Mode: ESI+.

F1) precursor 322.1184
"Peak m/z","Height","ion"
"91.054","54","C7H7+"
"123.081","76","C8H11O+"
"131.065","70",""
"161.092","65",""
"164.040","75",""
"233.111","151",""
"234.113","98",""
"276.113","999","C17H14N3O+ loss of CH2O2"
"277.116","157",""
Call: Best ion formula, uncertain: C18H16N3O3+. Estimated probability 0.66. Retention time: 4.6 min.

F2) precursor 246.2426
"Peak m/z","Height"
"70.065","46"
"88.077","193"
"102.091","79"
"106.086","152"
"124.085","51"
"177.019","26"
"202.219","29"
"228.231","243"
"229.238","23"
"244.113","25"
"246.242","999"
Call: Composition C14H32NO2+; not identified further. A better scan would help confirm this. Estimated probability 0.98. Retention time: 4.6 min.

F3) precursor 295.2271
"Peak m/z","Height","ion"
"93.069","161","C7H9+"
"95.086","332","C7H11+"
"105.071","295","C8H9+"
"107.086","120","C8H11+"
"119.087","241",""
"121.101","153","C9H13+"
"131.086","134","C10H11+"
"133.102","157",""
"137.097","117","C9H13O+"
"151.111","236",""
"163.112","139","C11H15O+"
"165.048","999",""
"165.128","213","C11H17O+"
"277.218","157",""
Call: Composition C18H31O3+; not identified further. Estimated probability 1.00. Retention time: 4.7 min.

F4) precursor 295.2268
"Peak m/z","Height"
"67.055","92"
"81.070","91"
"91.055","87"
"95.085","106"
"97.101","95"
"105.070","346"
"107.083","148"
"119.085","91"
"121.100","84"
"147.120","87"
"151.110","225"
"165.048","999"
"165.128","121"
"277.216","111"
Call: Composition C18H31O3+; not identified further. A better scan would help confirm this. Much of the strong signal is not assigned to this ion. Retention time: 4.8 min.

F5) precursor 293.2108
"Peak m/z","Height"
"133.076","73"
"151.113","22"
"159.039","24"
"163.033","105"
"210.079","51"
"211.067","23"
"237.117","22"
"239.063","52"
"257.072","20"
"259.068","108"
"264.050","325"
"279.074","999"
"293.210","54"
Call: Composition C18H29O3+; not identified further. A better scan would help confirm this. Much of the strong signal is not assigned to this ion. Retention time: 5.0 min.

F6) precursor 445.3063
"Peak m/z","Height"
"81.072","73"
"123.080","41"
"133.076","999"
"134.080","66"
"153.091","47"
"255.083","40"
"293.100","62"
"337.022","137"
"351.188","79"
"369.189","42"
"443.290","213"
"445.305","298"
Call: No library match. Candidate ion formulas, none certain: C26H41N2O4+ (45% of fragment height). By mass alone: 133.076 C8H9N2+. Retention time: 5.2 min.

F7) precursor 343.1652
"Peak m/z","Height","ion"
"93.058","74",""
"107.060","46","C6H7N2+"
"168.081","571","C12H10N+"
"169.085","132",""
"180.081","62","C13H10N+"
"184.100","71",""
"185.107","999","C12H13N2+"
"186.111","116",""
"195.090","175",""
"196.100","37",""
"197.110","42",""
"224.090","50",""
"264.155","38",""
"285.196","43",""
Call: Likely formula C19H22N2O4 ([M+H]+, ion C19H23N2O4+). Estimated probability 0.90. Retention time: 5.4 min.
Ranked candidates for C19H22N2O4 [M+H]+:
- 15% CCCCC(O)(C(=O)O)C(=O)N(c1ccccc1)c1ccccc1N (in silico)
- 4% 2-[anilino(phenyl)carbamoyl]-2-hydroxyhexanoic acid, CCCCC(O)(C(=O)O)C(=O)N(Nc1ccccc1)c1ccccc1
- 81% not listed

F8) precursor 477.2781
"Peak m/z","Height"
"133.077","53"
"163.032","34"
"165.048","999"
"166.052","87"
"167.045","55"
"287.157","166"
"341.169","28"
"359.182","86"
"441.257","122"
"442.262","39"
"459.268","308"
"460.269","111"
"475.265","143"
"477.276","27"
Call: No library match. No formula scored well. Neutral losses: H2O to 459.268, 2 H2O to 441.257. Retention time: 5.5 min.

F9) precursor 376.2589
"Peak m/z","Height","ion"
"126.054","21","C6H8NO2+"
"208.144","39","C11H18N3O+"
"209.128","144","C11H17N2O2+"
"210.115","21",""
"210.130","21",""
"218.130","65","C12H16N3O+"
"275.175","84","C16H23N2O2+ (*c1cc(NC(=O)C(C)(C)C)cc(NC(=O)C(C)(C)C)c1)"
"292.202","248","C16H26N3O2+ (*Nc1cc(NC(=O)C(C)(C)C)cc(NC(=O)C(C)(C)C)c1)"
"293.187","146","C16H25N2O3+ loss of C5H9N"
"294.189","23",""
"302.186","316","C17H24N3O2+ loss of C4H10O"
"303.189","61",""
"358.249","30","C21H32N3O2+ loss of H2O"
"376.259","999","precursor"
Call: [M+H]+ of C21H33N3O3, probably CC(C)(C)C(=O)Nc1cc(NC(=O)C(C)(C)C)cc(NC(=O)C(C)(C)C)c1. Class: Benzene and substituted derivatives. Estimated probability 0.71. Retention time: 5.5 min.
Ranked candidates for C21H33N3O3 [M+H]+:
- 71% CC(C)(C)C(=O)Nc1cc(NC(=O)C(C)(C)C)cc(NC(=O)C(C)(C)C)c1
- 29% not listed

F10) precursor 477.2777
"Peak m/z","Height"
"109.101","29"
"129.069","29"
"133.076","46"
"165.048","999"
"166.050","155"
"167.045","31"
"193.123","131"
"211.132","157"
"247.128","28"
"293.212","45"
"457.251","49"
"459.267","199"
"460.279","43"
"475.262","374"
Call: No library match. Candidate ion formulas, none certain: C26H41N2O4S+ (67% of fragment height). The first would be C26H40N2O4S as [M+H]+. Under C26H41N2O4S+: fragment formulas: 459.267 C26H39N2O3S+, 293.212 C18H29O3+, 193.123 C12H17O2+, 165.048 C8H9N2S+, 133.076 C8H9N2+. Neutral losses: H2O to 459.267. Retention time: 5.6 min.

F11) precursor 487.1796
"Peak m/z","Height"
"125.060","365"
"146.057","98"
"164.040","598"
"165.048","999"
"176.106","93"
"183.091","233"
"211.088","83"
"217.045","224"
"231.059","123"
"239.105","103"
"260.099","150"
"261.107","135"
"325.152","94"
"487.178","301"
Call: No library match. No formula scored well. By mass alone: 125.060 C7H9O2+. Retention time: 5.6 min.

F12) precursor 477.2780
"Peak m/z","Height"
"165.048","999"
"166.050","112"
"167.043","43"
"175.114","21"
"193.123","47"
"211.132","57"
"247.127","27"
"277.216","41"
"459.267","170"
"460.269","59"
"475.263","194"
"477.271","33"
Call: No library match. Candidate ion formulas, none certain: C26H41N2O4S+ (67% of fragment height). The first would be C26H40N2O4S as [M+H]+. Under C26H41N2O4S+: assigned ions: 459.267 C26H39N2O3S+, 277.216 C18H29O2+, 211.132 C12H19O3+, 193.123 C12H17O2+, 165.048 C8H9N2S+. Retention time: 5.7 min.

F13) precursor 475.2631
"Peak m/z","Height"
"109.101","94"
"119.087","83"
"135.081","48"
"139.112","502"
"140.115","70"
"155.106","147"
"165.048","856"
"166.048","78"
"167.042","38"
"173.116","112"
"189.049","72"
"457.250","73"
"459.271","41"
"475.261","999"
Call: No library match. No formula scored well. By mass alone: 139.112 C9H15O+, 109.101 C8H13+. Retention time: 5.8 min.

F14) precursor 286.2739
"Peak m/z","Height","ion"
"79.055","69","C6H7+"
"81.070","104","C6H9+"
"82.066","116","C5H8N+"
"95.086","98","C7H11+"
"96.079","72",""
"107.088","81",""
"121.100","135",""
"238.253","711","C16H32N+ loss of CH4O2"
"239.257","83",""
"240.261","85",""
"250.252","558","C17H32N+ loss of 2 H2O"
"251.260","95",""
"268.264","999","C17H34NO+ loss of H2O"
"269.265","248",""
Call: Likely formula C17H35NO2 ([M+H]+, ion C17H36NO2+). Class: Organooxygen compounds. Estimated probability 0.96. Retention time: 5.8 min.

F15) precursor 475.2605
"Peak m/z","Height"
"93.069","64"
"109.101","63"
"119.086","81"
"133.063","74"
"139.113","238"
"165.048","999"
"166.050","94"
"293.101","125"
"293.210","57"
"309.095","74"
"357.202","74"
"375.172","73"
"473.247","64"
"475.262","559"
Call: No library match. No formula scored well. By mass alone: 119.086 C9H11+, 109.101 C8H13+. Retention time: 5.9 min.

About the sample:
Organism listed for the study: Rhinoceros
MS platform: maXis
Preparation in this study: Serum extracted with methanol; C18 reversed-phase UHPLC on Bruker maXis Q-TOF, positive mode LC-MS/MS.
Extract: methanol
Material: serum
Treatment: digested
Title: SD Zoo - Rhino serum - 2020
